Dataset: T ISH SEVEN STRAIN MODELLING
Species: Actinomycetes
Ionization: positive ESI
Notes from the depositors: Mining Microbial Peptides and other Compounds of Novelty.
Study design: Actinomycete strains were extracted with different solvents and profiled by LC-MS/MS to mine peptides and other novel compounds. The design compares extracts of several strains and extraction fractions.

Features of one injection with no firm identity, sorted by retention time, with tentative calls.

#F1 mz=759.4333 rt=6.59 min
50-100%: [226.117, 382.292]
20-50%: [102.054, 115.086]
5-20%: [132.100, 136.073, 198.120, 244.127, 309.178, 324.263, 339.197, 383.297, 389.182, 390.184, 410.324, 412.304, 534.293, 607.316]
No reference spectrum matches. Formula: undetermined. Small ions: 115.086 C5H11N2O+, 102.054 C4H8NO2+.

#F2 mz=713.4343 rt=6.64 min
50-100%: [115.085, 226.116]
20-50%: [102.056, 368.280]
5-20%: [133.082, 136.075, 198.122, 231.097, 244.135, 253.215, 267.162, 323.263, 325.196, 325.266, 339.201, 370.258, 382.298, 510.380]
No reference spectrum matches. Formula: undetermined. Small ions: 115.085 C5H11N2O+.

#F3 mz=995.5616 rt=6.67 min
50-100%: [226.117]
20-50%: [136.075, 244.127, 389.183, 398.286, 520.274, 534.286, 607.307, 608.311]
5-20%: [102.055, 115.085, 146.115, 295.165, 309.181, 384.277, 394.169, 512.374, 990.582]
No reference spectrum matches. Formula: undetermined. Small ions: 115.085 C5H11N2O+, 102.055 C4H8NO2+.

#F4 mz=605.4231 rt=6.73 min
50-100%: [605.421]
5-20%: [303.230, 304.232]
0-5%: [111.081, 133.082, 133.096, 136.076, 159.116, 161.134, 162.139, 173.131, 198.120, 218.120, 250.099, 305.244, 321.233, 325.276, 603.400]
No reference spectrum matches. Formula: undetermined. Small ions: 133.096 C5H13N2O2+, 111.081 C7H11O+.

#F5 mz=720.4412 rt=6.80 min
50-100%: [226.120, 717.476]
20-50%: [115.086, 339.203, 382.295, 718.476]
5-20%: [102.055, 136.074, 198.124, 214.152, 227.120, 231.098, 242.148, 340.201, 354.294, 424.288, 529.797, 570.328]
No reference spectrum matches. Formula: undetermined. Small ions: 115.086 C5H11N2O+, 102.055 C4H8NO2+.

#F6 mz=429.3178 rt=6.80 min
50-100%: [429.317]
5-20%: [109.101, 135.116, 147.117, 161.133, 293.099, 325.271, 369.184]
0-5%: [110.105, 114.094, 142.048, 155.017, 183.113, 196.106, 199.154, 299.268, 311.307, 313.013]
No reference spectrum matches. Formula: undetermined. Small ions: 161.133 C12H17+, 147.117 C11H15+, 109.101 C8H13+.

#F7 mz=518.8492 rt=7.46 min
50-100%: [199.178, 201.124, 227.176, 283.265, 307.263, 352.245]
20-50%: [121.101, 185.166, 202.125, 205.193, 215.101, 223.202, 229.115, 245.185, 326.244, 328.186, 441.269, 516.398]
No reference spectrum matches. Formula: undetermined. Small ions: 121.101 C9H13+.

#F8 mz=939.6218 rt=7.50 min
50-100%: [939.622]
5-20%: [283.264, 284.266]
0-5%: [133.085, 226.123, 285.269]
Tentatively CCCCCCCCCCCCCCCC(=O)OCCOCCOCCOCCOCCOCCOCCOCCOCCOCCOCCOCCOCCOCCOCCO or a related isomer (C46H92O17, [M+Na]+). Another ion of the same compound would help confirm this.

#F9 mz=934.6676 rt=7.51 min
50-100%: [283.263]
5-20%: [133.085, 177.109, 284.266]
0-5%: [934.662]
Tentatively CCCCCCCCCCCCCCCC(=O)OCCOCCOCCOCCOCCOCCOCCOCCOCCOCCOCCOCCOCCOCCOCCO or a related isomer (C46H92O17, [M+NH4]+).
Possible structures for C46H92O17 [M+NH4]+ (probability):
CCCCCCCCCCCCCCCC(=O)OCCOCCOCCOCCOCCOCCOCCOCCOCCOCCOCCOCCOCCOCCOCCO 68%
other 32%

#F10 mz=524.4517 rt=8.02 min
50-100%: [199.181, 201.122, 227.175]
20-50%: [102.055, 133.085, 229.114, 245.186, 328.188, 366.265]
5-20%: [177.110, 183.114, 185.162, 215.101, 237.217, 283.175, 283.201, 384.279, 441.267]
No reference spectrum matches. Formula: undetermined. Small ions: 102.055 C4H8NO2+.

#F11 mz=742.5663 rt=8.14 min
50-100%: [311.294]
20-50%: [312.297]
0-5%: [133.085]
Tentatively CCCCCCCCCCCCCCCCCC(=O)OCCOCCOCCOCCOCCOCCOCCOCCOCCOCCO or a related isomer (C38H76O12, [M+NH4]+). Likely class: Fatty Acyls.
Possible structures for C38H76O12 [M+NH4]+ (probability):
CCCCCCCCCCCCCCCCCC(=O)OCCOCCOCCOCCOCCOCCOCCOCCOCCOCCO 69%
other 31%

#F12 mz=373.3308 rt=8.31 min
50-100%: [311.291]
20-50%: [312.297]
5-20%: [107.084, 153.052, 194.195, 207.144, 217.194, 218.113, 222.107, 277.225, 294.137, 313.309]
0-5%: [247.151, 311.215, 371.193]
Tentative composition C22H45O4+.
Possible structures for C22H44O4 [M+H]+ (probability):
2-(2-hydroxyethoxy)ethyl octadecanoate, CCCCCCCCCCCCCCCCCC(=O)OCCOCCO 44%
2-(2-hydroxyethoxy)ethyl 16-methylheptadecanoate, CC(C)CCCCCCCCCCCCCCC(=O)OCCOCCO 14%
other 42%

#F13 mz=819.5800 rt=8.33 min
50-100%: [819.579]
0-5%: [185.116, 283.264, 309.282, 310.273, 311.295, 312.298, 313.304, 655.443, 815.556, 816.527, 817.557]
Tentative composition C44H83O13+.

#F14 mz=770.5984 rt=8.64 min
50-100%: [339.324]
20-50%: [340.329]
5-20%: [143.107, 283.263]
Likely formula C40H80O12 ([M+NH4]+, ion C40H84NO12+).
Possible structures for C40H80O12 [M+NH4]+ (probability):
CCCCCCCCCCCCCCCCCCCC(=O)OCCOCCOCCOCCOCCOCCOCCOCCOCCOCCO (in silico) 14%
CCCCCCCCC=CCCCCCCCCOCCOCCOCCOCCOCCOCCOCCOCCOCCOCCOCCO (in silico) 3%
other 83%

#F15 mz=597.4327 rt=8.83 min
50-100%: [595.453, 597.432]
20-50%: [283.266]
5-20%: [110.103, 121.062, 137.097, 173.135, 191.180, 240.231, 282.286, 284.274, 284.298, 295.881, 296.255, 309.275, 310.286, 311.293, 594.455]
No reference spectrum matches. Formula: undetermined. Small ions: 137.097 C9H13O+.
